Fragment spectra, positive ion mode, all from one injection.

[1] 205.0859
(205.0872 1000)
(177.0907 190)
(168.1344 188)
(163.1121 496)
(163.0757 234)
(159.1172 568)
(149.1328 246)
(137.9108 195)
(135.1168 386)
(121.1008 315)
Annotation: Tentative composition C12H13O3+. A better scan would help confirm this. Elutes at 1739 s.

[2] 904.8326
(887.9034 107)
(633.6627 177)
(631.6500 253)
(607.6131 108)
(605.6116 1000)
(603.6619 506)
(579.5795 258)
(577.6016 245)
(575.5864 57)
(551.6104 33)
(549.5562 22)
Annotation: Tentative composition C57H110NO6+. Elutes at 1742 s.

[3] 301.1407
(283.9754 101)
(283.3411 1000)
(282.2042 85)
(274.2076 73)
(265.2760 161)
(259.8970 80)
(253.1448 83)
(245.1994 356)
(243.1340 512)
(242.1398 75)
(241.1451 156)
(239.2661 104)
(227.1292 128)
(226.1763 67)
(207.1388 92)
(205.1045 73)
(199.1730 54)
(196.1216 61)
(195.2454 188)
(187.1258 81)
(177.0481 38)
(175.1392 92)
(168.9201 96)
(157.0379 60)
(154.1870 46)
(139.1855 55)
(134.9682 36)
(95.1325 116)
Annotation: Tentative composition C16H22NaO4+. Elutes at 1743 s.

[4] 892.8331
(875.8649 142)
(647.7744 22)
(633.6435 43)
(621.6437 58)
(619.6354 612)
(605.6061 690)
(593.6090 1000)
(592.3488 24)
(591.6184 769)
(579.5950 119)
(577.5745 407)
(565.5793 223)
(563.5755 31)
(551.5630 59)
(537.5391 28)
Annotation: Composition C56H110NO6+; not identified further. A better scan would help confirm this. Elutes at 1746 s.

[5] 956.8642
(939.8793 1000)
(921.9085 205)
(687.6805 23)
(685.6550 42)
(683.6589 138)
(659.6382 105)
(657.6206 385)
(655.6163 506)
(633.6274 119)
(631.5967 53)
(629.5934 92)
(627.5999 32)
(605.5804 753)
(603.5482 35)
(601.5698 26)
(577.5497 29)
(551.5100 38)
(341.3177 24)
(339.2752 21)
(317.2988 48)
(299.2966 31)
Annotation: Composition C61H114NO6+; not identified further. A better scan would help confirm this. Some main peaks are unassigned, so the spectrum may be mixed. Elutes at 1749 s.

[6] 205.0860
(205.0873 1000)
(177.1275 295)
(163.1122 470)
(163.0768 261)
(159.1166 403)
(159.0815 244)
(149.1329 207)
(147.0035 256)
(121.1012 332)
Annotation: Tentative composition C12H13O3+. A better scan would help confirm this. Elutes at 1749 s.

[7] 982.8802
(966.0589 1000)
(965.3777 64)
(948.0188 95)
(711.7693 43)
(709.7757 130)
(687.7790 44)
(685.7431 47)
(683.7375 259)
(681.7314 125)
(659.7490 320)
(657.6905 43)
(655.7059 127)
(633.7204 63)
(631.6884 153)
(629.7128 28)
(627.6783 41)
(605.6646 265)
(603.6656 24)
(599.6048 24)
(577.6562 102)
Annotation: Tentative composition C63H116NO6+. Elutes at 1750 s.

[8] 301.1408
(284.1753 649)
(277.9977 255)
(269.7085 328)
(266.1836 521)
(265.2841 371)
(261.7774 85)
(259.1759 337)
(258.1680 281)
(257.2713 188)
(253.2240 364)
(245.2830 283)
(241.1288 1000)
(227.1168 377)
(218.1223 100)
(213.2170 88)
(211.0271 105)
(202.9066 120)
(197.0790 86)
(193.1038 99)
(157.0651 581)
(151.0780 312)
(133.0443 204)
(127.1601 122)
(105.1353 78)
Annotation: Composition C16H22NaO4+; not identified further. This ion alone may not settle the call. Some main peaks are unassigned, so the spectrum may be mixed. Elutes at 1752 s.

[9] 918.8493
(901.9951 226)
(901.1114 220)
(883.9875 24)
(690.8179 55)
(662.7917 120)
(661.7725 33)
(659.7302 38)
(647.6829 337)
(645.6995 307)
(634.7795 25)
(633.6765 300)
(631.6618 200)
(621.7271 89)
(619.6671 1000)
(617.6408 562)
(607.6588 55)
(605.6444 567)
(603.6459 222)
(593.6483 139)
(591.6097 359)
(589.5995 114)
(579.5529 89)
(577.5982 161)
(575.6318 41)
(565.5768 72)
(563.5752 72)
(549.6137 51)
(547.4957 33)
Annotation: Tentative composition C58H112NO6+. Elutes at 1759 s.

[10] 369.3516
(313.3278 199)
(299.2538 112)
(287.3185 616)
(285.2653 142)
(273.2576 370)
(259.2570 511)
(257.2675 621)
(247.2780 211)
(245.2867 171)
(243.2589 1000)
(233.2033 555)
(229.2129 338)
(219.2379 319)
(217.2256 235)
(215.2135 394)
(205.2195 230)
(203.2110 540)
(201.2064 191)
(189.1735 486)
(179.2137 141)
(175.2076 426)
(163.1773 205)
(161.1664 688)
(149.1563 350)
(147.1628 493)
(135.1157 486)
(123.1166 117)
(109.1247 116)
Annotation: Tentative composition C27H45+. A better scan would help confirm this. Some main peaks are unassigned, so the spectrum may be mixed. Elutes at 1760 s.

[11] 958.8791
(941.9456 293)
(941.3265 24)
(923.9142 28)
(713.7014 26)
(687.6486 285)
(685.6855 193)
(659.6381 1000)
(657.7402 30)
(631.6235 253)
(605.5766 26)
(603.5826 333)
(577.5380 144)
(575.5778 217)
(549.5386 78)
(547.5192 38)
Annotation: Composition C61H116NO6+; not identified further. Elutes at 1765 s.

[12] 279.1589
(279.1558 114)
(149.0237 1000) C8H5O3+ (C8H18O lost)
(114.1153 34)
(110.0816 24)
(110.0751 28)
Annotation: Ion C16H23O4+, likely [M+H]+ of C16H22O4; structure open. Likely class: Benzene and substituted derivatives. Estimated probability 0.77. Elutes at 1767 s.
Candidates for C16H22O4 [M+H]+, with the chance of each: Dibutyl phthalate, CCCCOC(=O)c1ccccc1C(=O)OCCCC, p=27% | Diisobutyl phthalate, CC(C)COC(=O)c1ccccc1C(=O)OCC(C)C, p=8% | Octyl hydrogen phthalate, CCCCCCCCOC(=O)c1ccccc1C(=O)O, p=8% | none of these, p=57%

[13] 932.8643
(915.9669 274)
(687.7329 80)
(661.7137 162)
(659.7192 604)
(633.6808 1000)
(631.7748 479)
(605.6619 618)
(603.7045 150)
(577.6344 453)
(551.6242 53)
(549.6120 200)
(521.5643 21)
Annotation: Tentative composition C59H114NO6+. Elutes at 1768 s.

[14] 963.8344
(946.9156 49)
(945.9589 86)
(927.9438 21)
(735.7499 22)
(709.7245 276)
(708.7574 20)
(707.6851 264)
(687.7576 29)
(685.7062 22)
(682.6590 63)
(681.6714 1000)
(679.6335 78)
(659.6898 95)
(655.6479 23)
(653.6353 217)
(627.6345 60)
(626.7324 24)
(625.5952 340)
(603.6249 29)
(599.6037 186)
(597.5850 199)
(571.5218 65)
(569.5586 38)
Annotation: Tentative composition C61H112NaO6+. A better scan would help confirm this. Elutes at 1769 s.

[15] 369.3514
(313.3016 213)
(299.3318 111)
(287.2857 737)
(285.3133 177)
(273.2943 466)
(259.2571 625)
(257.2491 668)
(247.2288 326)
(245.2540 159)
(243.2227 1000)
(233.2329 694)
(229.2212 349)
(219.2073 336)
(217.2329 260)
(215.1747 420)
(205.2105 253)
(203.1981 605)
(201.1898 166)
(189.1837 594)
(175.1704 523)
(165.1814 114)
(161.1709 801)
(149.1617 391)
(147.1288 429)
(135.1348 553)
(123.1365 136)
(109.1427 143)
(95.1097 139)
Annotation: Composition C27H45+; not identified further. A better scan would help confirm this. Some main peaks are unassigned, so the spectrum may be mixed. Elutes at 1771 s.

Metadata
Organism: Homo sapiens
Mass spectrometer: LTQ Orbitrap Velos
Material: hepatocarcinoma cell line cells
Treatment: mock infection (no virus)
Method: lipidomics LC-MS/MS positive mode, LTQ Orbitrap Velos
Extract: chloroform/methanol lipid phase (MPLEx)
Time: 0 h
Project: Hepatocarcinoma cell line Lipidome response to Ebola (GNPS)
Accession: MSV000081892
